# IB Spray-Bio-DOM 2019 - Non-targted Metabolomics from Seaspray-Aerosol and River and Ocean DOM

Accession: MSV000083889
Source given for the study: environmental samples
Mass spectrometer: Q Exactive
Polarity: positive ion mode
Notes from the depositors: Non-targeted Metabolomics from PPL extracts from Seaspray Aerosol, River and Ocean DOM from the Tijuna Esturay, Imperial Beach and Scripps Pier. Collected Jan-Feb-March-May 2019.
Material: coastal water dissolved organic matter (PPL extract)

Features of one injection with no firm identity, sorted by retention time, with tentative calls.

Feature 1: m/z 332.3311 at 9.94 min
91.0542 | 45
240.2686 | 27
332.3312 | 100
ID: Benzyl-dimethyl-tetradecylammonium, CCCCCCCCCCCCCC[N+](C)(C)Cc1ccccc1 or a close isomer (C23H42N, [M]+). Estimated probability 0.97.
Structure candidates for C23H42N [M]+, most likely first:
- 97% Benzyl-dimethyl-tetradecylammonium, CCCCCCCCCCCCCC[N+](C)(C)Cc1ccccc1
- 3% other
Peak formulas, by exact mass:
- 91.0542: C7H7+
- 240.2686: C16H34N+ (C7H8 lost)
- 332.3312: precursor

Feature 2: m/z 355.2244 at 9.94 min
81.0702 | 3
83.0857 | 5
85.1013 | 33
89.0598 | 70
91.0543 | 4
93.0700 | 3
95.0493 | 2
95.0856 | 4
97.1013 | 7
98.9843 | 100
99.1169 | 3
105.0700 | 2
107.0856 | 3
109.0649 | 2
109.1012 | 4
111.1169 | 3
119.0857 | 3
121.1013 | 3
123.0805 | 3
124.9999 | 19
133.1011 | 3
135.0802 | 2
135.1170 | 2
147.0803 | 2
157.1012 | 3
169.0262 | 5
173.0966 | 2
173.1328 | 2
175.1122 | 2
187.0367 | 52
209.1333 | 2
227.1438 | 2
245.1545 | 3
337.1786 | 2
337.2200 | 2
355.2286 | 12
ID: Tentatively 2-(2-dodecoxyethoxy)ethyl dihydrogen phosphate, CCCCCCCCCCCCOCCOCCOP(=O)(O)O or a related isomer (C16H35O6P, [M+H]+). Class: Organic phosphoric acids and derivatives. Estimated probability 0.51.
Structure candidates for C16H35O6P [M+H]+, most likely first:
- 27% 2-(2-dodecoxyethoxy)ethyl dihydrogen phosphate, CCCCCCCCCCCCOCCOCCOP(=O)(O)O
- 73% other
Peak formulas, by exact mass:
- 83.0857: C6H11+
- 85.1013: C6H13+
- 89.0598: C4H9O2+
- 95.0856: C7H11+
- 97.1013: C7H13+
- 98.9843: H4O4P+
- 124.9999: C2H6O4P+
- 169.0262: C4H10O5P+
- 187.0367: C4H12O6P+
- 355.2286: precursor

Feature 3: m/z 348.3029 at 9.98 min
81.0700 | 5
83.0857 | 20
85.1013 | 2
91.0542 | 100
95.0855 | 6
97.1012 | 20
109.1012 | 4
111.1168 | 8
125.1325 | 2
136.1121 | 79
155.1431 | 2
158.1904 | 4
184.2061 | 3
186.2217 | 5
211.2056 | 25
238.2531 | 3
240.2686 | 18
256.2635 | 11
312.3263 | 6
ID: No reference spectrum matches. Formula: undetermined. By mass alone: 136.1121 C9H14N+, 111.1168 C8H15+, 97.1012 C7H13+, 95.0855 C7H11+, 91.0542 C7H7+, 83.0857 C6H11+, 81.0700 C6H9+. Often a marker: 91.0542 (benzyl or tropylium); isomers are possible.

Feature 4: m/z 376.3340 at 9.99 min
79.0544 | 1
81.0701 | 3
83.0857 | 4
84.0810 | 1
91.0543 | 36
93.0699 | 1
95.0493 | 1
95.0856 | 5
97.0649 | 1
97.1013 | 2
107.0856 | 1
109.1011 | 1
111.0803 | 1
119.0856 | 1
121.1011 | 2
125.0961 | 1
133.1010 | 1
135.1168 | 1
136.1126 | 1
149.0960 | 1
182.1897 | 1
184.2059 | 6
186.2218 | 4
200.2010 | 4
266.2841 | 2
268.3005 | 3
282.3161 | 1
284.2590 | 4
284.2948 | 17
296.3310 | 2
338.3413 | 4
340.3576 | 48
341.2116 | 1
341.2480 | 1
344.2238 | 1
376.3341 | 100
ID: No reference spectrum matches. Formula: undetermined. Neutral losses: HCl to 340.3576. By mass alone: 95.0856 C7H11+, 91.0543 C7H7+, 83.0857 C6H11+, 81.0701 C6H9+. Often a marker: 91.0543 (benzyl or tropylium); isomers are possible.

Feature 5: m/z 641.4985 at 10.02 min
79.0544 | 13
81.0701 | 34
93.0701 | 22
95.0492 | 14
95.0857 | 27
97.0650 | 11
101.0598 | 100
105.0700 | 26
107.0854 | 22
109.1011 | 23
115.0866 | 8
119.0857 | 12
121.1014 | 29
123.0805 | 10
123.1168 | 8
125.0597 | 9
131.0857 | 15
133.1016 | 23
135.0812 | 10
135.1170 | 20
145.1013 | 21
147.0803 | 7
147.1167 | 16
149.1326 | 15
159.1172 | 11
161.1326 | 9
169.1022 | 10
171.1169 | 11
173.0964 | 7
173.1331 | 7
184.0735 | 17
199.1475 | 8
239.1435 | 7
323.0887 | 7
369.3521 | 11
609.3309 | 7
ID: Best ion formula, uncertain: C37H69O8+. Estimated probability 0.51.
Peak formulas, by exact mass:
- 79.0544: C6H7+
- 81.0701: C6H9+
- 93.0701: C7H9+
- 95.0492: C6H7O+
- 95.0857: C7H11+
- 97.0650: C6H9O+
- 101.0598: C5H9O2+
- 105.0700: C8H9+
- 107.0854: C8H11+
- 109.1011: C8H13+
- 119.0857: C9H11+
- 121.1014: C9H13+
- 123.0805: C8H11O+
- 123.1168: C9H15+
- 125.0597: C7H9O2+
- 131.0857: C10H11+
- 133.1016: C10H13+
- 135.0812: C9H11O+
- 135.1170: C10H15+
- 145.1013: C11H13+
- 147.0803: C10H11O+
- 147.1167: C11H15+
- 149.1326: C11H17+
- 159.1172: C12H15+
- 161.1326: C12H17+
- 169.1022: C13H13+
- 171.1169: C13H15+
- 173.0964: C12H13O+
- 173.1331: C13H17+
- 184.0735: C9H12O4+•
- 199.1475: C15H19+
- 239.1435: C17H19O+

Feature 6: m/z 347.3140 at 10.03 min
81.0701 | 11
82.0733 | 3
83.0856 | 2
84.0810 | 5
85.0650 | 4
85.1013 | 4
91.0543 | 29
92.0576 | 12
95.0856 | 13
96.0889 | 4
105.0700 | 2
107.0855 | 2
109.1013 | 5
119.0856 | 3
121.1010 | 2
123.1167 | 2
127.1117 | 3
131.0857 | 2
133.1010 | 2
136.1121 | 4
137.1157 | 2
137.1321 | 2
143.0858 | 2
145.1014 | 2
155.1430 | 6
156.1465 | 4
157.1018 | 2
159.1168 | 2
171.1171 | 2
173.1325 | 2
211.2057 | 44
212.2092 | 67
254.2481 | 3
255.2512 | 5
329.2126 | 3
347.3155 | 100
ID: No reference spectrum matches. Formula: undetermined. By mass alone: 136.1121 C9H14N+, 127.1117 C8H15O+, 109.1013 C8H13+, 95.0856 C7H11+, 91.0543 C7H7+, 85.1013 C6H13+, 85.0650 C5H9O+, 84.0810 C5H10N+, 81.0701 C6H9+. Often a marker: 91.0543 (benzyl or tropylium); isomers are possible.

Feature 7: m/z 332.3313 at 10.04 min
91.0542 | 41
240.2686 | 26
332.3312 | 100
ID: Benzyl-dimethyl-tetradecylammonium, CCCCCCCCCCCCCC[N+](C)(C)Cc1ccccc1 or a close isomer (C23H42N, [M]+). Class: Benzene and substituted derivatives. Estimated probability 0.97.
Structure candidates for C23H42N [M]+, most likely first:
- 97% Benzyl-dimethyl-tetradecylammonium, CCCCCCCCCCCCCC[N+](C)(C)Cc1ccccc1
- 3% other
Peak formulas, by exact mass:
- 91.0542: C7H7+
- 240.2686: C16H34N+ (C7H8 lost)
- 332.3312: precursor

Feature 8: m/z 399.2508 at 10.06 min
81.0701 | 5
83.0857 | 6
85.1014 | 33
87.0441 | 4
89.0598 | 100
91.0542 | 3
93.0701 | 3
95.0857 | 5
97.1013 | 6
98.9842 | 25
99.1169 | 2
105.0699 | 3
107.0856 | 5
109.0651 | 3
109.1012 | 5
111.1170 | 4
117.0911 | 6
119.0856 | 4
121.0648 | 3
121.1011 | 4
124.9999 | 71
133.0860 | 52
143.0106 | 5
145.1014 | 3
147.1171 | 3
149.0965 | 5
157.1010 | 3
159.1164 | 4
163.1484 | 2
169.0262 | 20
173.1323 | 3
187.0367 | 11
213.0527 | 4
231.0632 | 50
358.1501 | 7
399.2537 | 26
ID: Tentatively 2-[2-(2-dodecoxyethoxy)ethoxy]ethyl dihydrogen phosphate, CCCCCCCCCCCCOCCOCCOCCOP(=O)(O)O or a related isomer (C18H39O7P, [M+H]+). Estimated probability 0.55.
Structure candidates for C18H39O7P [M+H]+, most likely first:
- 55% 2-[2-(2-dodecoxyethoxy)ethoxy]ethyl dihydrogen phosphate, CCCCCCCCCCCCOCCOCCOCCOP(=O)(O)O
- 45% other
Peak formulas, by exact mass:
- 81.0701: C6H9+
- 83.0857: C6H11+
- 85.1014: C6H13+
- 87.0441: C4H7O2+
- 89.0598: C4H9O2+
- 95.0857: C7H11+
- 97.1013: C7H13+
- 98.9842: H4O4P+
- 107.0856: C8H11+
- 109.1012: C8H13+
- 117.0911: C6H13O2+
- 124.9999: C2H6O4P+
- 133.0860: C6H13O3+
- 143.0106: C2H8O5P+
- 149.0965: C10H13O+
- 159.1164: C12H15+
- 169.0262: C4H10O5P+
- 187.0367: C4H12O6P+
- 231.0632: C6H16O7P+
- 399.2537: precursor

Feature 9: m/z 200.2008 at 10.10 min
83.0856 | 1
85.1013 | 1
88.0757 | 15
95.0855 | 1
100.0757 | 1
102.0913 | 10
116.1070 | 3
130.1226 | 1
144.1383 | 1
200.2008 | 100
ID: [M+H]+ of C12H25NO; probably Dodecanamide, CCCCCCCCCCCC(N)=O or a near isomer. Estimated probability 0.82.
Structure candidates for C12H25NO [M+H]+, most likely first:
- 82% Dodecanamide, CCCCCCCCCCCC(N)=O
- 18% other
Peak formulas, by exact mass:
- 83.0856: C6H11+
- 88.0757: C4H10NO+
- 100.0757: C5H10NO+
- 102.0913: C5H12NO+ (C7H14 lost)
- 116.1070: C6H14NO+ (C6H12 lost)
- 130.1226: C7H16NO+ (C5H10 lost)
- 200.2008: precursor

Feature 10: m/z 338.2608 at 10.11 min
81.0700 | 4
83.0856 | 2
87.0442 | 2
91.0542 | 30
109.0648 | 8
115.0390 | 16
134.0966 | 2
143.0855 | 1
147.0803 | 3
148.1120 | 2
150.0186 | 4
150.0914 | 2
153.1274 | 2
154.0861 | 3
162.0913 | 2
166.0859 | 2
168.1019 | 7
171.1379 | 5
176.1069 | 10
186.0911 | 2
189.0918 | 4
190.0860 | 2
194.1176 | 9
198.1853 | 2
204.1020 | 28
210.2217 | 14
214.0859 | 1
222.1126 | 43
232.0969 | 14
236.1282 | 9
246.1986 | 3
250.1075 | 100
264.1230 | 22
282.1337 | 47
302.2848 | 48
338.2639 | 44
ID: Best ion formula, uncertain: C21H37ClN+. Some main peaks are unassigned, so the spectrum may be mixed.

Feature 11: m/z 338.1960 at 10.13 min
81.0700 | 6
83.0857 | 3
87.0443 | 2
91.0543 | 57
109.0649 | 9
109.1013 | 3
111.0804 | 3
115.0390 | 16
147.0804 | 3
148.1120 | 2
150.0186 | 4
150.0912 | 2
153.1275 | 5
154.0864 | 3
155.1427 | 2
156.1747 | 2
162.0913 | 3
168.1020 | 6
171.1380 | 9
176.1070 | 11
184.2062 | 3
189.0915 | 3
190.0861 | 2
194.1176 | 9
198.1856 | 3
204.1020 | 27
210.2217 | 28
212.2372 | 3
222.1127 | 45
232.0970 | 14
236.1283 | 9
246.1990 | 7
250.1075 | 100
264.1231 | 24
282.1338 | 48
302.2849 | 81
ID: C18H28NO5+; most likely C18H27NO5 as [M+H]+. No structure assigned. A better scan would help confirm this. Estimated probability 0.82.
Peak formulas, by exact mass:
- 81.0700: C6H9+
- 91.0543: C7H7+
- 109.0649: C7H9O+
- 115.0390: C5H7O3+
- 153.1275: C10H17O+
- 168.1020: C9H14NO2+
- 171.1380: C10H19O2+
- 176.1070: C11H14NO+
- 194.1176: C11H16NO2+
- 204.1020: C12H14NO2+
- 222.1127: C12H16NO3+
- 236.1283: C13H18NO3+
- 250.1075: C13H16NO4+ (C5H12O lost)
- 264.1231: C14H18NO4+ (C4H10O lost)
- 282.1338: C14H20NO5+ (C4H8 lost)

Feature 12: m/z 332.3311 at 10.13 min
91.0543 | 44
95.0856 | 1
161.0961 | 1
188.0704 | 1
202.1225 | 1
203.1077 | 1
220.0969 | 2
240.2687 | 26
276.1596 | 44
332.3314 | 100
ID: Tentatively Benzyl-dimethyl-tetradecylammonium, CCCCCCCCCCCCCC[N+](C)(C)Cc1ccccc1 or a related isomer (C23H42N, [M]+). Estimated probability 0.58.
Structure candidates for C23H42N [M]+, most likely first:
- 58% Benzyl-dimethyl-tetradecylammonium, CCCCCCCCCCCCCC[N+](C)(C)Cc1ccccc1
- 42% other
Peak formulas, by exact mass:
- 91.0543: C7H7+
- 240.2687: C16H34N+ (C7H8 lost)
- 332.3314: precursor

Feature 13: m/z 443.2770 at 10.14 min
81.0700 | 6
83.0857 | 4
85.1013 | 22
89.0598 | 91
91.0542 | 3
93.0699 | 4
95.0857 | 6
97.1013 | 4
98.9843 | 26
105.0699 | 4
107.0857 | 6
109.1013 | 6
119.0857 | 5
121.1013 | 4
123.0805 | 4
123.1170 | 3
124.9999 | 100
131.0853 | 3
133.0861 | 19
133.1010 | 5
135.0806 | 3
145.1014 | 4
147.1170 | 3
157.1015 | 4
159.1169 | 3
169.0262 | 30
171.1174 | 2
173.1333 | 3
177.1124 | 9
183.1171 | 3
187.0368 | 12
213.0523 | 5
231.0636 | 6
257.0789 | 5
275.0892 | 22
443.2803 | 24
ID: Tentatively CCCCCCCCCCCCOCCOCCOCCOCCOP(=O)(O)O or a related isomer (C20H43O8P, [M+H]+). Estimated probability 0.62.
Structure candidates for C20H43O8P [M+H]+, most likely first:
- 62% CCCCCCCCCCCCOCCOCCOCCOCCOP(=O)(O)O
- 38% other
Peak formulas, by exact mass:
- 81.0700: C6H9+
- 83.0857: C6H11+
- 85.1013: C6H13+
- 89.0598: C4H9O2+
- 93.0699: C7H9+
- 95.0857: C7H11+
- 98.9843: H4O4P+
- 107.0857: C8H11+
- 109.1013: C8H13+
- 119.0857: C9H11+
- 121.1013: C9H13+
- 124.9999: C2H6O4P+
- 133.0861: C6H13O3+
- 133.1010: C10H13+
- 145.1014: C11H13+
- 169.0262: C4H10O5P+
- 177.1124: C8H17O4+
- 187.0368: C4H12O6P+
- 213.0523: C6H14O6P+
- 231.0636: C6H16O7P+
- 257.0789: C8H18O7P+
- 275.0892: C8H20O8P+
- 443.2803: precursor

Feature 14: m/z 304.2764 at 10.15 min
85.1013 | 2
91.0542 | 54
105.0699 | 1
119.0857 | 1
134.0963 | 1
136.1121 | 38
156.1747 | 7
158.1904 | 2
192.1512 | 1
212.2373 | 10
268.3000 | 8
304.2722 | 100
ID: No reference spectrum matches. Formula: undetermined. Neutral losses: HCl to 268.3000. By mass alone: 156.1747 C10H22N+, 136.1121 C9H14N+, 91.0542 C7H7+. Often a marker: 91.0542 (benzyl or tropylium); isomers are possible.

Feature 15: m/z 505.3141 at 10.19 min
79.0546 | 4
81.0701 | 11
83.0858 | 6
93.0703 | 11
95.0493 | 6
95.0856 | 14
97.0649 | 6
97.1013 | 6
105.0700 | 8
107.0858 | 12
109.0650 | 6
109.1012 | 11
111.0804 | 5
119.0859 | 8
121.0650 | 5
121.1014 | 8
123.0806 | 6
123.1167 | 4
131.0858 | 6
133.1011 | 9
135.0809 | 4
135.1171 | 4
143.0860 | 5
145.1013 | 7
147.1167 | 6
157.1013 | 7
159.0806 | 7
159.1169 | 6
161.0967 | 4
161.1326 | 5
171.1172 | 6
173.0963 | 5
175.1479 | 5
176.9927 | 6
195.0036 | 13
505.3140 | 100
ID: C27H46NaO7+; most likely C27H46O7 as [M+Na]+. No structure assigned. Estimated probability 0.80.
Peak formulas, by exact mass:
- 79.0546: C6H7+
- 81.0701: C6H9+
- 83.0858: C6H11+
- 93.0703: C7H9+
- 95.0493: C6H7O+
- 95.0856: C7H11+
- 97.0649: C6H9O+
- 97.1013: C7H13+
- 105.0700: C8H9+
- 107.0858: C8H11+
- 109.0650: C7H9O+
- 109.1012: C8H13+
- 111.0804: C7H11O+
- 119.0859: C9H11+
- 121.0650: C8H9O+
- 121.1014: C9H13+
- 123.0806: C8H11O+
- 123.1167: C9H15+
- 131.0858: C10H11+
- 133.1011: C10H13+
- 135.0809: C9H11O+
- 135.1171: C10H15+
- 143.0860: C11H11+
- 145.1013: C11H13+
- 147.1167: C11H15+
- 157.1013: C12H13+
- 159.0806: C11H11O+
- 159.1169: C12H15+
- 161.0967: C11H13O+
- 161.1326: C12H17+
- 171.1172: C13H15+
- 173.0963: C12H13O+
- 175.1479: C13H19+
- 505.3140: precursor

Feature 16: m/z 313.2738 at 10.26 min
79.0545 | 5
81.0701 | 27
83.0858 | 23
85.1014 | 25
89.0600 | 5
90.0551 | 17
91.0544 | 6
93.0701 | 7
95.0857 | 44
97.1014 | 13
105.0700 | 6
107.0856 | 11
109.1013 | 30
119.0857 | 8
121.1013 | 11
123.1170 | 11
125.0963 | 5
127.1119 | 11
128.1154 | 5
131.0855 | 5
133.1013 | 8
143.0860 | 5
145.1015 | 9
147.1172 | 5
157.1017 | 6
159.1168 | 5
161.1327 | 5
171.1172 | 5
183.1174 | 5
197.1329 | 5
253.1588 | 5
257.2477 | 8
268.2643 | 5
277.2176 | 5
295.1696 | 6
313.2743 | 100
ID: Likely the lipid MG 16:0 (C19H38O4, [M+H-H2O]+). Estimated probability 0.74.
Peak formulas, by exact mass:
- 79.0545: C6H7+
- 81.0701: C6H9+
- 83.0858: C6H11+
- 85.1014: C6H13+
- 91.0544: C7H7+
- 93.0701: C7H9+
- 95.0857: C7H11+
- 97.1014: C7H13+
- 105.0700: C8H9+
- 107.0856: C8H11+
- 109.1013: C8H13+
- 119.0857: C9H11+
- 121.1013: C9H13+
- 123.1170: C9H15+
- 125.0963: C8H13O+
- 127.1119: C8H15O+
- 131.0855: C10H11+
- 133.1013: C10H13+
- 145.1015: C11H13+
- 147.1172: C11H15+
- 159.1168: C12H15+
- 161.1327: C12H17+
- 257.2477: C16H33O2+ (C3H4O lost)
- 313.2743: precursor
